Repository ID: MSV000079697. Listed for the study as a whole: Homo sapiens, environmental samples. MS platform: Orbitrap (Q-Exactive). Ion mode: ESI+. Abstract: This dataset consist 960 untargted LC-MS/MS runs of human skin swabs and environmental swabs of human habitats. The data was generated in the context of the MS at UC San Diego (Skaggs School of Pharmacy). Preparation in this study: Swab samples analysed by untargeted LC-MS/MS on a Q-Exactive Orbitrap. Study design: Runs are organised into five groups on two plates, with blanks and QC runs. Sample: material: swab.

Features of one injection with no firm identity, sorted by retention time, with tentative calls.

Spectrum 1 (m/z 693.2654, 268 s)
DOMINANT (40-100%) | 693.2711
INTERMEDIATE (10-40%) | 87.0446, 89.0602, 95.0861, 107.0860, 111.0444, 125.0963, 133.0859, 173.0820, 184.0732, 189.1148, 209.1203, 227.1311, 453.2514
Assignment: Small ions: 125.0963 C8H13O+, 111.0444 C6H7O2+, 107.0860 C8H11+, 95.0861 C7H11+, 89.0602 C4H9O2+, 87.0446 C4H7O2+. Commonly read as 89.0602 (polyethylene glycol unit), though other structures fit. Formula: undetermined. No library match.

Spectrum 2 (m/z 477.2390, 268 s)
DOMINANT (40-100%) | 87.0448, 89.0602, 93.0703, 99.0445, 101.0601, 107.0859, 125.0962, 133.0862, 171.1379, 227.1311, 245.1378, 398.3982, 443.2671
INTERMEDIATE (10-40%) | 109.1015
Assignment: Small ions: 125.0962 C8H13O+, 109.1015 C8H13+, 107.0859 C8H11+, 101.0601 C5H9O2+, 99.0445 C5H7O2+, 93.0703 C7H9+, 89.0602 C4H9O2+, 87.0448 C4H7O2+. Commonly read as 89.0602 (polyethylene glycol unit), though other structures fit. Formula: undetermined. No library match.

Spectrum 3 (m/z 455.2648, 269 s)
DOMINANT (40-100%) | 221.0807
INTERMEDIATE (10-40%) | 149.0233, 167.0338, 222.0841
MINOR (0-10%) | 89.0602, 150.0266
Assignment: Best ion formula, uncertain: C24H39O8+. A better scan would help confirm this.
Peaks: 89.0602 C4H9O2+; 149.0233 C8H5O3+; 167.0338 C8H7O4+; 221.0807 C12H13O4+

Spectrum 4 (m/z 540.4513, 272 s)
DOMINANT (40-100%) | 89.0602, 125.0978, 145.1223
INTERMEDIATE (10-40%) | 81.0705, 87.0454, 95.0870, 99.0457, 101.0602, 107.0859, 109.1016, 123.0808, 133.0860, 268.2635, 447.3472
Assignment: Small ions: 123.0808 C8H11O+, 109.1016 C8H13+, 107.0859 C8H11+, 101.0602 C5H9O2+, 89.0602 C4H9O2+, 81.0705 C6H9+. Commonly read as 89.0602 (polyethylene glycol unit), though other structures fit. Formula: undetermined. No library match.

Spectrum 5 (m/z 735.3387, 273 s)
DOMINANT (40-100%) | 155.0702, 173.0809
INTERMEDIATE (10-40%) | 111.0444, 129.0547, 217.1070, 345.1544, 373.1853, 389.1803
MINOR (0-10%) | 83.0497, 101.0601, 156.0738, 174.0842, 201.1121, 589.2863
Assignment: Best ion formula, uncertain: C34H55O17+. This ion alone may not settle the call.
Peaks: 83.0497 C5H7O+; 101.0601 C5H9O2+; 111.0444 C6H7O2+; 129.0547 C6H9O3+; 155.0702 C8H11O3+; 173.0809 C8H13O4+; 201.1121 C10H17O4+; 217.1070 C10H17O5+; 345.1544 C16H25O8+; 373.1853 C18H29O8+; 389.1803 C18H29O9+; 589.2863 C28H45O13+

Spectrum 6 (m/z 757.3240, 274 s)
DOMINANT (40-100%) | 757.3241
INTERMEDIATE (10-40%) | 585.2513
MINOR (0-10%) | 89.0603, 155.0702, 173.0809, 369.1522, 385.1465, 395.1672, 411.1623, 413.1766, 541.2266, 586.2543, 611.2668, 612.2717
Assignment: Ion C34H54NaO17+, likely [M+Na]+ of C34H54O17; structure open. This ion alone may not settle the call.
Peaks: 89.0603 C4H9O2+; 155.0702 C8H11O3+; 173.0809 C8H13O4+; 369.1522 C16H26NaO8+; 385.1465 C16H26NaO9+; 395.1672 C18H28NaO8+; 411.1623 C18H28NaO9+; 585.2513 C26H42NaO13+; 611.2668 C28H44NaO13+; 757.3241 C34H54NaO17+ (precursor)

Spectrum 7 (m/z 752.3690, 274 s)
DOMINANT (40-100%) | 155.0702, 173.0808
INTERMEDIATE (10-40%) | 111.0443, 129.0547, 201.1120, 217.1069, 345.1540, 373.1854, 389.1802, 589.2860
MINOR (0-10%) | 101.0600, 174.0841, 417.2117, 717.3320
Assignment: Ion C34H58NO17+, likely [M+NH4]+ of C34H54O17; structure open. Likely class: Carboxylic acids and derivatives.
Peaks: 101.0600 C5H9O2+; 111.0443 C6H7O2+; 129.0547 C6H9O3+; 155.0702 C8H11O3+; 173.0808 C8H13O4+; 201.1120 C10H17O4+; 217.1069 C10H17O5+; 345.1540 C16H25O8+; 373.1854 C18H29O8+; 389.1802 C18H29O9+; 417.2117 C20H33O9+; 589.2860 C28H45O13+; 717.3320 C34H53O16+ (H2O + NH3 lost)

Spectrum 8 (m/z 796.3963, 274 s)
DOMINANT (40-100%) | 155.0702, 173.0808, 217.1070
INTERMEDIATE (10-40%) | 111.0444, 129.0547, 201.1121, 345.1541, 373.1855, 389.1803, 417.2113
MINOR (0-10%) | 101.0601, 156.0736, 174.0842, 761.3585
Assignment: Best ion formula, uncertain: C36H62NO18+.
Peaks: 101.0601 C5H9O2+; 111.0444 C6H7O2+; 129.0547 C6H9O3+; 155.0702 C8H11O3+; 173.0808 C8H13O4+; 201.1121 C10H17O4+; 217.1070 C10H17O5+; 345.1541 C16H25O8+; 373.1855 C18H29O8+; 389.1803 C18H29O9+; 417.2113 C20H33O9+; 761.3585 C36H57O17+ (H2O + NH3 lost)
Ranked candidates for C36H61NO18 [M+H]+: O=C(O)CCCCC(=O)OCCOCCOCCOCCOCCOCCOCCOCCOCCOCCOCCOCCOc1ccc([N+](=O)[O-])cc1, p=11%; not listed, p=89%

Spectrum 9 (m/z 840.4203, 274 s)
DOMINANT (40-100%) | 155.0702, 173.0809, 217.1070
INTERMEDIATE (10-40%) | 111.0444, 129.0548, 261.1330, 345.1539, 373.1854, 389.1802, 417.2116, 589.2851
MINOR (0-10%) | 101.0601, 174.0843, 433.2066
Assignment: Small ions: 129.0548 C6H9O3+, 111.0444 C6H7O2+, 101.0601 C5H9O2+. Formula: undetermined. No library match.

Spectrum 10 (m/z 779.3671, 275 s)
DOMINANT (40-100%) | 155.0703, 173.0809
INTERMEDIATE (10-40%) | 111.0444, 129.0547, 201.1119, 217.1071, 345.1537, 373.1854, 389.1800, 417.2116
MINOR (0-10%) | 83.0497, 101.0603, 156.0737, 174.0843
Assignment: Small ions: 129.0547 C6H9O3+, 111.0444 C6H7O2+, 101.0603 C5H9O2+, 83.0497 C5H7O+. Formula: undetermined. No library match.

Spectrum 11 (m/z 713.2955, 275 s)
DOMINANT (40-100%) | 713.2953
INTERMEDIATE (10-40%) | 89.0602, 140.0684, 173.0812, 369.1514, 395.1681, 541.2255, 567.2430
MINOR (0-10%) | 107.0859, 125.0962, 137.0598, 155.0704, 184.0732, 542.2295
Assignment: Small ions: 155.0704 C8H11O3+, 125.0962 C8H13O+, 107.0859 C8H11+, 89.0602 C4H9O2+. Commonly read as 89.0602 (polyethylene glycol unit), though other structures fit. Formula: undetermined. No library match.

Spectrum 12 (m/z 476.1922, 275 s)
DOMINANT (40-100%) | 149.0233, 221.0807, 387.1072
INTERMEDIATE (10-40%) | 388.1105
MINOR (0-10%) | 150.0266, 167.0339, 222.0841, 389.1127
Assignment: Best ion formula, uncertain: C24H30NO9+.
Peaks: 149.0233 C8H5O3+; 167.0339 C8H7O4+; 221.0807 C12H13O4+; 387.1072 C20H19O8+ (C4H11NO lost)
Ranked candidates for C24H26O9 [M+NH4]+: O=C(O)c1ccc(C(=O)OCCCCOC(=O)c2ccc(C(=O)OCCCCO)cc2)cc1, p=14%; CCCCOOC(=O)c1ccc(C(=O)OCCCCOC(=O)c2ccc(C(=O)O)cc2)cc1, p=4%; not listed, p=82%

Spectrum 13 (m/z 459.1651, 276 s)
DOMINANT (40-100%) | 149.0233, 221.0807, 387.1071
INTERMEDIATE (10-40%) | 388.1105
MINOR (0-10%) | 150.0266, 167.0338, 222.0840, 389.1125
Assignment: [M+H]+ of C24H26O9; a weak lead is O=C(O)c1ccc(C(=O)OCCCCOC(=O)c2ccc(C(=O)OCCCCO)cc2)cc1 or something close to it.
Peaks: 149.0233 C8H5O3+; 167.0338 C8H7O4+; 221.0807 C12H13O4+; 387.1071 C20H19O8+ (C4H8O lost)
Ranked candidates for C24H26O9 [M+H]+: O=C(O)c1ccc(C(=O)OCCCCOC(=O)c2ccc(C(=O)OCCCCO)cc2)cc1, p=40%; CC(C)(CO)OC(=O)c1ccc(C(=O)OCC(C)(C)OC(=O)c2ccc(C(=O)O)cc2)cc1, p=5%; not listed, p=55%

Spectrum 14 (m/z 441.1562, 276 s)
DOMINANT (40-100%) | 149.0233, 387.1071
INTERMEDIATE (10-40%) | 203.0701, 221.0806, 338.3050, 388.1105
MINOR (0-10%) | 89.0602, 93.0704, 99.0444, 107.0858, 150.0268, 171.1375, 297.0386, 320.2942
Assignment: Best ion formula, uncertain: C24H25O8+. This ion alone may not settle the call.
Peaks: 89.0602 C4H9O2+; 93.0704 C7H9+; 149.0233 C8H5O3+; 203.0701 C12H11O3+; 221.0806 C12H13O4+; 387.1071 C20H19O8+ (C4H6 lost)

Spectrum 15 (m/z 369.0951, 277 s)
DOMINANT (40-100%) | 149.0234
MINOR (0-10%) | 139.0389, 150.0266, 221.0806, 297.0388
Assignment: Ranked ion formulas (unconfirmed): C20H17O7+, score 0.19. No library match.

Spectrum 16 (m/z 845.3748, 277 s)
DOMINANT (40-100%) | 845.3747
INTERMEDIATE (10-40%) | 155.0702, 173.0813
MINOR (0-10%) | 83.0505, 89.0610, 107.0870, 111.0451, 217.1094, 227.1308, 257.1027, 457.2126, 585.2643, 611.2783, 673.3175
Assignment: Formula: undetermined. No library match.

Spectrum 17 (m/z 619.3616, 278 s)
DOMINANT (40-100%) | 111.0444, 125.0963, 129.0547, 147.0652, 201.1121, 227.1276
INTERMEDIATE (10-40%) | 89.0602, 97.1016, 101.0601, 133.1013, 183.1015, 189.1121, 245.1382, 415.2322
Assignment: Small ions: 129.0547 C6H9O3+, 125.0963 C8H13O+, 111.0444 C6H7O2+, 101.0601 C5H9O2+, 97.1016 C7H13+, 89.0602 C4H9O2+. Commonly read as 89.0602 (polyethylene glycol unit), though other structures fit. Formula: undetermined. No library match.

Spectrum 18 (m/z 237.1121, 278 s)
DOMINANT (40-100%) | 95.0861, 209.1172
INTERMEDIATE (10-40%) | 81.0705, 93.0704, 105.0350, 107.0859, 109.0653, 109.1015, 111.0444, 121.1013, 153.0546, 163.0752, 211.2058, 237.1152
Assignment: Ion C13H17O4+, likely [M+H]+ of C13H16O4; structure open.
Peaks: 81.0705 C6H9+; 93.0704 C7H9+; 95.0861 C7H11+; 107.0859 C8H11+; 109.0653 C7H9O+; 109.1015 C8H13+; 111.0444 C6H7O2+; 121.1013 C9H13+; 153.0546 C8H9O3+ (C5H8O lost); 163.0752 C10H11O2+ (C3H6O2 lost); 209.1172 C12H17O3+ (CO lost); 237.1152 C13H17O4+ (precursor)

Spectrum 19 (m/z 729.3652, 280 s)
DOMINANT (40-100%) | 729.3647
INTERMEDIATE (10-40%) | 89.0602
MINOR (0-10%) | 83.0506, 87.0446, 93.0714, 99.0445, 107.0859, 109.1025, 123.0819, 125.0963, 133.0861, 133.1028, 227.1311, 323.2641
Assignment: Small ions: 125.0963 C8H13O+, 107.0859 C8H11+, 99.0445 C5H7O2+, 89.0602 C4H9O2+, 87.0446 C4H7O2+. Commonly read as 89.0602 (polyethylene glycol unit), though other structures fit. Formula: undetermined. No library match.

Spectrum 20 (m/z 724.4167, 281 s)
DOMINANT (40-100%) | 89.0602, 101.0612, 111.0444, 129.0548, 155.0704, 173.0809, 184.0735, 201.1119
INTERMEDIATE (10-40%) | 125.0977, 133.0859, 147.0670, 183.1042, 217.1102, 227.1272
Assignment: Small ions: 129.0548 C6H9O3+, 111.0444 C6H7O2+, 89.0602 C4H9O2+. Commonly read as 89.0602 (polyethylene glycol unit), though other structures fit. Formula: undetermined. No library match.

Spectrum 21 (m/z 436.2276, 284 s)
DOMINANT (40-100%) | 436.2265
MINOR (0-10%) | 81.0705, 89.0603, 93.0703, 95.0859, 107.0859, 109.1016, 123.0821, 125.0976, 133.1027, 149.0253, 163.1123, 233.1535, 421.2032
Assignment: Small ions: 163.1123 C11H15O+, 109.1016 C8H13+, 107.0859 C8H11+, 95.0859 C7H11+, 93.0703 C7H9+, 89.0603 C4H9O2+, 81.0705 C6H9+. Commonly read as 89.0603 (polyethylene glycol unit), though other structures fit. Formula: undetermined. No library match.

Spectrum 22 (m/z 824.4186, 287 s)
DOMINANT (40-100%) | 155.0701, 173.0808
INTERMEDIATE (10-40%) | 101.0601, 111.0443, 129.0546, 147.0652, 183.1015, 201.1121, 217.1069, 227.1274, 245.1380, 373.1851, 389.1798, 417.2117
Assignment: Small ions: 111.0443 C6H7O2+, 101.0601 C5H9O2+. Formula: undetermined. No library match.

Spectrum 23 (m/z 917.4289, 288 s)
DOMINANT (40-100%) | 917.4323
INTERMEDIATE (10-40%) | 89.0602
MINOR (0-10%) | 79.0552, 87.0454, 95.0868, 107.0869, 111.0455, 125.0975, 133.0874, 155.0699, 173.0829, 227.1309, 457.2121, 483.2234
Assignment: Small ions: 89.0602 C4H9O2+, 79.0552 C6H7+. Commonly read as 89.0602 (polyethylene glycol unit), though other structures fit. Formula: undetermined. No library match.

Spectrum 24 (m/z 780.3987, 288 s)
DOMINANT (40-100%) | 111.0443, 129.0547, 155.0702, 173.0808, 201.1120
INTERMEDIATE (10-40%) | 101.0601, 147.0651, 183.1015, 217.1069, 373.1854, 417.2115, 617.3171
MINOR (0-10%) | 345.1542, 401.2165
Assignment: Ion C36H62NO17+, likely [M+NH4]+ of C36H58O17; structure open.
Peaks: 101.0601 C5H9O2+; 111.0443 C6H7O2+; 129.0547 C6H9O3+; 147.0651 C6H11O4+; 155.0702 C8H11O3+; 173.0808 C8H13O4+; 183.1015 C10H15O3+; 201.1120 C10H17O4+; 217.1069 C10H17O5+; 345.1542 C16H25O8+; 373.1854 C18H29O8+; 401.2165 C20H33O8+; 417.2115 C20H33O9+; 617.3171 C30H49O13+

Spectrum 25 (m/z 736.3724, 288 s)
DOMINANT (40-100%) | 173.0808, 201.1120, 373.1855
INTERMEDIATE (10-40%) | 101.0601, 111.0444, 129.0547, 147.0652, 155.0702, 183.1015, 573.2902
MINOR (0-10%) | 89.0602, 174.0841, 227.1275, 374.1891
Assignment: Ion C34H58NO16+, likely [M+NH4]+ of C34H54O16; structure open. Likely class: Carboxylic acids and derivatives.
Peaks: 89.0602 C4H9O2+; 101.0601 C5H9O2+; 111.0444 C6H7O2+; 129.0547 C6H9O3+; 147.0652 C6H11O4+; 155.0702 C8H11O3+; 173.0808 C8H13O4+; 183.1015 C10H15O3+; 201.1120 C10H17O4+; 227.1275 C12H19O4+; 373.1855 C18H29O8+; 573.2902 C28H45O12+

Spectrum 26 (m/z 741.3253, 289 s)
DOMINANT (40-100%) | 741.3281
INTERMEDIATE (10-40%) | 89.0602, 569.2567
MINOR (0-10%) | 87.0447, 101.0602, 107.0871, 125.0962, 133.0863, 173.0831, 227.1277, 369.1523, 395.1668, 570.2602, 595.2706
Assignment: Precursor loses C6H10O4 to 595.2706. Small ions: 125.0962 C8H13O+, 101.0602 C5H9O2+, 89.0602 C4H9O2+, 87.0447 C4H7O2+. Commonly read as 89.0602 (polyethylene glycol unit), though other structures fit. Formula: undetermined. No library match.

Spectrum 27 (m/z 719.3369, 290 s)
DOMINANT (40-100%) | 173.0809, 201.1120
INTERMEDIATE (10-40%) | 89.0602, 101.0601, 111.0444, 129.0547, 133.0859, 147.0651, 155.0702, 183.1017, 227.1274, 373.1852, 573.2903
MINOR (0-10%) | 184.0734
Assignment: Small ions: 111.0444 C6H7O2+, 101.0601 C5H9O2+, 89.0602 C4H9O2+. Commonly read as 89.0602 (polyethylene glycol unit), though other structures fit. Formula: undetermined. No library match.

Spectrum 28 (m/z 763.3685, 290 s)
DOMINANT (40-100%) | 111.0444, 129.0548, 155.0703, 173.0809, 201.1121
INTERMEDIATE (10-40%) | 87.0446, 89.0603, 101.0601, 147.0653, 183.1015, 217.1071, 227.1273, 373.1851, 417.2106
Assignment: Small ions: 129.0548 C6H9O3+, 111.0444 C6H7O2+, 101.0601 C5H9O2+, 89.0603 C4H9O2+, 87.0446 C4H7O2+. Commonly read as 89.0603 (polyethylene glycol unit), though other structures fit. Formula: undetermined. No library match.

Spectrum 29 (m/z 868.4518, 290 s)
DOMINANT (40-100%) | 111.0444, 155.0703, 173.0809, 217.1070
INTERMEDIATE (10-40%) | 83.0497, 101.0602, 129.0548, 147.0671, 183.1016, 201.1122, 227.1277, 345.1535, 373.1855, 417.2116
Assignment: Small ions: 129.0548 C6H9O3+, 111.0444 C6H7O2+, 101.0602 C5H9O2+, 83.0497 C5H7O+. Formula: undetermined. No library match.
